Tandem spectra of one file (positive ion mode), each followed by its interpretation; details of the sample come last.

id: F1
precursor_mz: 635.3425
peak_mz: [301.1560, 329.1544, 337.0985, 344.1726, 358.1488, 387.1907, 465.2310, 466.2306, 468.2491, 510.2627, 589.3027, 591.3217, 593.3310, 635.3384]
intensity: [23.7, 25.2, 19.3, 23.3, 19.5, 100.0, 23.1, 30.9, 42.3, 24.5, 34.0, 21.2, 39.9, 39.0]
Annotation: Neutral losses: C2H2O to 593.3310, C2H6O to 589.3027. No confident formula. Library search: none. tR 3.6 min.

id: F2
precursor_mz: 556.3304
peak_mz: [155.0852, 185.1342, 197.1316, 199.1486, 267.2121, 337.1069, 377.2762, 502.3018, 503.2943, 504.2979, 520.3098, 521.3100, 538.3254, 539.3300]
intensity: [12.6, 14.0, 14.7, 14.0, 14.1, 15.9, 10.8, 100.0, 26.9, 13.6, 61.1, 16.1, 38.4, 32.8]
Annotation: Composition C29H50NO7S+; not identified further. tR 4.3 min.

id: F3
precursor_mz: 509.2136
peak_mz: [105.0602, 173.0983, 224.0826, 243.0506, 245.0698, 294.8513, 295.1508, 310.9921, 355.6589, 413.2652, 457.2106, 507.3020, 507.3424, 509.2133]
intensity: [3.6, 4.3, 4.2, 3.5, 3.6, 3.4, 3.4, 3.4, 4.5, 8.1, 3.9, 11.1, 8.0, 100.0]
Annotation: No confident formula. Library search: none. tR 5.1 min.

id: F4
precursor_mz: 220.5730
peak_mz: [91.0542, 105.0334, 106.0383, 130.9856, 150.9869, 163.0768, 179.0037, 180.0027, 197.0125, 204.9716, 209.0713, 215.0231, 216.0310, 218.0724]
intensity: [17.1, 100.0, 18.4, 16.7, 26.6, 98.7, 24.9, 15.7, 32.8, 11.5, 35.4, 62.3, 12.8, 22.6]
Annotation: No confident formula. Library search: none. tR 6.0 min.

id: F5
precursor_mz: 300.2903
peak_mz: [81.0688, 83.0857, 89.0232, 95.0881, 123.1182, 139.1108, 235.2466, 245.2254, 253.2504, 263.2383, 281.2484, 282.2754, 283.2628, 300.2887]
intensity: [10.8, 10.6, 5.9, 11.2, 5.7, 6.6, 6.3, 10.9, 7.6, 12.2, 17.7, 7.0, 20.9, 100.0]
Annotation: Composition C18H38NO2+; not identified further. tR 6.7 min.

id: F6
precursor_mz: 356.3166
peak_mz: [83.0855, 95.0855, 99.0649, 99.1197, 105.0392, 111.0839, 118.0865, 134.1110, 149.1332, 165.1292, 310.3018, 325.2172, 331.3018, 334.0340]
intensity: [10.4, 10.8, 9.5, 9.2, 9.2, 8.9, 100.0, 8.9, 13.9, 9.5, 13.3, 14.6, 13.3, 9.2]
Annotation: Tentatively N-Palmitoyl valine, CCCCCCCCCCCCCCCC(=O)NC(C(=O)O)C(C)C or a related isomer (C21H41NO3, [M+H]+). Confidence 0.58. tR 7.3 min.
Peaks: 83.0855 C6H11+ | 95.0855 C7H11+ | 118.0865 C5H12NO2+ | 149.1332 C11H17+

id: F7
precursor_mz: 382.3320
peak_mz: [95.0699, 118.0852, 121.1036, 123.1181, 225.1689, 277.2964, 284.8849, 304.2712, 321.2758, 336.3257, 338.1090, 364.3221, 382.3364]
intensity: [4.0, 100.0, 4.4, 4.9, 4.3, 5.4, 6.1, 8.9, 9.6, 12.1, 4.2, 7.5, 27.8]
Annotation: Composition C23H44NO3+; not identified further. tR 7.5 min.

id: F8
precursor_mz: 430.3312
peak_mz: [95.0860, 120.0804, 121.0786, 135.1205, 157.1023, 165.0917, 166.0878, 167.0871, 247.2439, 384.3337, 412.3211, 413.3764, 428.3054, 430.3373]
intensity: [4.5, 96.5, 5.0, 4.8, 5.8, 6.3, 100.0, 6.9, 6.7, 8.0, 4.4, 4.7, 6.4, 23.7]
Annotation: Composition C27H44NO3+; not identified further. A better scan would help confirm this. tR 7.6 min.

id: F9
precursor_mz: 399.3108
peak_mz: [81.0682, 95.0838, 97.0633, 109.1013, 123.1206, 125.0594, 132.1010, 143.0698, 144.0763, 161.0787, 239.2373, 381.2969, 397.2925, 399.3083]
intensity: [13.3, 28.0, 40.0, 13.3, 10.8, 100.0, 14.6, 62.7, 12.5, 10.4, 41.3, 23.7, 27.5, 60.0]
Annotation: Best ion formula, uncertain: C23H43O5+. A better scan would help confirm this. Confidence 0.84. tR 7.6 min.
Peaks: 109.1013 C8H13+ | 125.0594 C7H9O2+ | 143.0698 C7H11O3+ | 239.2373 C16H31O+ | 399.3083 C23H43O5+ precursor

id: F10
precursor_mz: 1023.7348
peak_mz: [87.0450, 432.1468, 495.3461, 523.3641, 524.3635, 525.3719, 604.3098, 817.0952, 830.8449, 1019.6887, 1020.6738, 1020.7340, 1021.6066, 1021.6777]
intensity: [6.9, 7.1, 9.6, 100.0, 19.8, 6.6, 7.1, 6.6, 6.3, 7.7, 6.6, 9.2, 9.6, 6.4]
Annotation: Best ion formula, uncertain: C56H104NaO14+. A better scan would help confirm this. Much of the strong signal is not assigned to this ion. tR 7.7 min.

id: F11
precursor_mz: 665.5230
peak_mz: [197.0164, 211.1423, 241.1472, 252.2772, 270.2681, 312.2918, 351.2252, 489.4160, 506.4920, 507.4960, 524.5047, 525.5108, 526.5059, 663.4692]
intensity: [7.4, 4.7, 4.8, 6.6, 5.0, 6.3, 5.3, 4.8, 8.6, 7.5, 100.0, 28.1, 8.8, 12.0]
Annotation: Tentatively the lipid PE-Cer 33:0;O3 (C35H73N2O7P, [M+H]+). Confidence 0.58. tR 8.0 min.
Peaks: 506.4920 C33H64NO2+ | 524.5047 C33H66NO3+

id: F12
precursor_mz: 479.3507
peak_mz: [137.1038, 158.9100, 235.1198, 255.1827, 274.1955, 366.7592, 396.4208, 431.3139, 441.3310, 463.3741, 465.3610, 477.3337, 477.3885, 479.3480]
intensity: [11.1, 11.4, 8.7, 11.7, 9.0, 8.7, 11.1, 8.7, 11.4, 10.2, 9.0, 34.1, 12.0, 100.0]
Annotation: Best ion formula, uncertain: C30H48NaO3+. A better scan would help confirm this. tR 8.1 min.

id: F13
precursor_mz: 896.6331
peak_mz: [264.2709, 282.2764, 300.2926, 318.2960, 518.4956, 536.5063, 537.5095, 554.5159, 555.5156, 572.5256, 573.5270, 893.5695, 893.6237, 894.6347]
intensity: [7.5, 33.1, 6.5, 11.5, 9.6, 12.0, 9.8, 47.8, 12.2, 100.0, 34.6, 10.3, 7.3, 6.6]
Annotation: Neutral losses: C12H20O10 to 572.5256. No confident formula. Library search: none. tR 8.2 min.

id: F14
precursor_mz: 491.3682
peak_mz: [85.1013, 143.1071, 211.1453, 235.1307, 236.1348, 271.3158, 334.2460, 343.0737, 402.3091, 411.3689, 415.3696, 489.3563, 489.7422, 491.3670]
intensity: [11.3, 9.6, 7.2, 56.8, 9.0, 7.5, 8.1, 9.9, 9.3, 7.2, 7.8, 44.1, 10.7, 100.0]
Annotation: Low-mass fragments fit 143.1071 C8H15O2+, 85.1013 C6H13+. No confident formula. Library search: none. tR 8.2 min.

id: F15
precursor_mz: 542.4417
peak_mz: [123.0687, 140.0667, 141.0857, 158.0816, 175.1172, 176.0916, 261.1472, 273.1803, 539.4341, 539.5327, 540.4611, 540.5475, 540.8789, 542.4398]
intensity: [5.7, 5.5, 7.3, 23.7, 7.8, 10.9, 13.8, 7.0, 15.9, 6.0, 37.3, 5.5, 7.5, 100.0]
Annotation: Low-mass fragments fit 158.0816 C7H12NO3+. No confident formula. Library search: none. tR 8.4 min.

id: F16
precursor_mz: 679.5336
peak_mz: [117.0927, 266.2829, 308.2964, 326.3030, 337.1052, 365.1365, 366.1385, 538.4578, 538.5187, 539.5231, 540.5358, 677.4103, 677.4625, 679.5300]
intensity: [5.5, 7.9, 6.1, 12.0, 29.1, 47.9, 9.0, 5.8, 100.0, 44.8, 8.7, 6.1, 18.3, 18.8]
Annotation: Best ion formula, uncertain: C36H76N2O7P+. tR 8.5 min.

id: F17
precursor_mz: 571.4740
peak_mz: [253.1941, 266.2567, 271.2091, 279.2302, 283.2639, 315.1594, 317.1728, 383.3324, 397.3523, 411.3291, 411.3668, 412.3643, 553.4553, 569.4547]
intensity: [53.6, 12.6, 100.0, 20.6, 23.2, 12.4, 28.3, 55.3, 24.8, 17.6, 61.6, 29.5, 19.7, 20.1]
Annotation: Best ion formula, uncertain: C37H63O4+. A better scan would help confirm this. tR 8.8 min.

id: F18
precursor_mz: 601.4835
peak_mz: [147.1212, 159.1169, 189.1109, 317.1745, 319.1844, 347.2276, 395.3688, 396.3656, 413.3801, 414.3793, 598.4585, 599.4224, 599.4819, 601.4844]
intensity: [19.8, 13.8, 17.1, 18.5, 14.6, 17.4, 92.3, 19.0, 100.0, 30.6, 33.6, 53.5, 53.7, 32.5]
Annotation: Best ion formula, uncertain: C38H65O5+. tR 8.8 min.

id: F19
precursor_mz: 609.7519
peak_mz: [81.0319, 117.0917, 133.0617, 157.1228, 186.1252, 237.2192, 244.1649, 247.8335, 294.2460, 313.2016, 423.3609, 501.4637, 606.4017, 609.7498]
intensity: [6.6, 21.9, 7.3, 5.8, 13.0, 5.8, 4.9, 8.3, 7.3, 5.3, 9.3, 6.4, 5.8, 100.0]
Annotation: Low-mass fragments fit 157.1228 C9H17O2+, 117.0917 C6H13O2+. No confident formula. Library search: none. tR 9.3 min.

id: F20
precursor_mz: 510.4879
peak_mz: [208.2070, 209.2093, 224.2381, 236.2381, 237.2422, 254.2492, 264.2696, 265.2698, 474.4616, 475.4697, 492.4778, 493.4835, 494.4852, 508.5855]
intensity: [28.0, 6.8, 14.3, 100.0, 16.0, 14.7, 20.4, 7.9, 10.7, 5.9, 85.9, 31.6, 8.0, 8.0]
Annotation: Tentatively the lipid Cer 32:1;O2 (C32H63NO3, [M+H]+). Confidence 0.55. tR 9.3 min.
Peaks: 208.2070 C14H26N+ | 224.2381 C15H30N+ | 236.2381 C16H30N+ | 254.2492 C16H32NO+ | 264.2696 C18H34N+ | 492.4778 C32H62NO2+

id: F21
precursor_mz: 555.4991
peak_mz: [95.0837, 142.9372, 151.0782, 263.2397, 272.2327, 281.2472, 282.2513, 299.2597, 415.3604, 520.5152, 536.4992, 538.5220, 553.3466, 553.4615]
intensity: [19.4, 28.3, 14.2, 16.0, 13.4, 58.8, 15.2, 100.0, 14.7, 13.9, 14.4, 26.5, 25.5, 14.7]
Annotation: Best ion formula, uncertain: C34H67O5+. tR 9.4 min.

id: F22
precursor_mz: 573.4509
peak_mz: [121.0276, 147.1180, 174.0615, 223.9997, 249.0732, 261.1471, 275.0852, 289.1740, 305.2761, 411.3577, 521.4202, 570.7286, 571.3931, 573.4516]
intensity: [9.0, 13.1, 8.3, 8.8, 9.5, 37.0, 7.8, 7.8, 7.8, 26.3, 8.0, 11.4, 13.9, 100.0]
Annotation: Best ion formula, uncertain: C36H61O5+. A better scan would help confirm this. tR 9.4 min.

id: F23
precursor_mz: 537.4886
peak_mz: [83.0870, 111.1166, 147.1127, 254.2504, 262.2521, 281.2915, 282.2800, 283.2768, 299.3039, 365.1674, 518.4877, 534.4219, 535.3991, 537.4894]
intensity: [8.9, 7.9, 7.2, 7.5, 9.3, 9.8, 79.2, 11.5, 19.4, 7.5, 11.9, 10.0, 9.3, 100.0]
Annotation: Low-mass fragments fit 147.1127 C6H15N2O2+, 111.1166 C8H15+. No confident formula. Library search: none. tR 9.5 min.

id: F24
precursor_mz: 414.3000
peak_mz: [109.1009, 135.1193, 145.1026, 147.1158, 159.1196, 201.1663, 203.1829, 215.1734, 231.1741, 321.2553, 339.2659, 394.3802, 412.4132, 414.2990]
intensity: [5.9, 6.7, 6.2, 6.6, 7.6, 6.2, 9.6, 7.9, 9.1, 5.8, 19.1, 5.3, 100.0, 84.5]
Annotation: Composition C26H40NO3+; not identified further. A better scan would help confirm this. tR 9.5 min.

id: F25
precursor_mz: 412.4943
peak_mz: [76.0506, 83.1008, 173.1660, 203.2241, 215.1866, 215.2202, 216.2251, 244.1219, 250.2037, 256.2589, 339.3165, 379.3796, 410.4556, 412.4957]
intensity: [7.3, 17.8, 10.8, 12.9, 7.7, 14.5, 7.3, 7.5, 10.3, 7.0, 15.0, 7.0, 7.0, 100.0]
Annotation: No confident formula. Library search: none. tR 9.5 min.

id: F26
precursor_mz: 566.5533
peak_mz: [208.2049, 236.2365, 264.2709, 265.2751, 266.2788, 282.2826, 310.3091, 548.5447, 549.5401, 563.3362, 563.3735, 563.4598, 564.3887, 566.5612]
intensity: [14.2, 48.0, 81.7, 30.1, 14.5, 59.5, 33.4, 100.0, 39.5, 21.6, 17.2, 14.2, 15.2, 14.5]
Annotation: Best ion formula, uncertain: C36H72NO3+. tR 10.6 min.

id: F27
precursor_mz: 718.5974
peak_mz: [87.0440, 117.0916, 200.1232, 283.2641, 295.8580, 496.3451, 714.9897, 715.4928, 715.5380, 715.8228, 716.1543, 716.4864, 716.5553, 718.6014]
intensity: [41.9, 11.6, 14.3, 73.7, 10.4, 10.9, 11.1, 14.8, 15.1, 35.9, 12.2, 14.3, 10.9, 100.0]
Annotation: Best ion formula, uncertain: C44H80NO6+. tR 10.7 min.

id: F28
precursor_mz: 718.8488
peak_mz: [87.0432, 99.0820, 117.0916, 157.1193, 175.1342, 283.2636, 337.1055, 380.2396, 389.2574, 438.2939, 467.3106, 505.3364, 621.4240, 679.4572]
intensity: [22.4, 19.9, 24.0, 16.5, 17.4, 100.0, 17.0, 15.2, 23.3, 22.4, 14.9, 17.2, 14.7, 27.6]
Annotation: Low-mass fragments fit 117.0916 C6H13O2+, 87.0432 C4H7O2+. No confident formula. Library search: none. tR 10.8 min.

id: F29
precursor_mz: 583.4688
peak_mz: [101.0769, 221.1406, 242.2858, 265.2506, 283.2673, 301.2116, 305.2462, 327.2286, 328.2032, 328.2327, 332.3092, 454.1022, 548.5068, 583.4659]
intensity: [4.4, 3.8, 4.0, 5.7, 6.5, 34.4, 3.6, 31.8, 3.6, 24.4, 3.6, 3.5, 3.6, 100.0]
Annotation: Best ion formula, uncertain: C36H64NaO4+. tR 10.9 min.

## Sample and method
Organism: Homo sapiens
MS platform: maXis
Study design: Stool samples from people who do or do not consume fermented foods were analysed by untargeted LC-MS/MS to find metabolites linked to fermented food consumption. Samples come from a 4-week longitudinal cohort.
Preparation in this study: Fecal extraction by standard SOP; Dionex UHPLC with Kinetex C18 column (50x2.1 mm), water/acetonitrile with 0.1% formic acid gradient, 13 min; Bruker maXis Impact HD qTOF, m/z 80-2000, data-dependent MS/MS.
Run details: material: feces
Title: Danone fermentation study
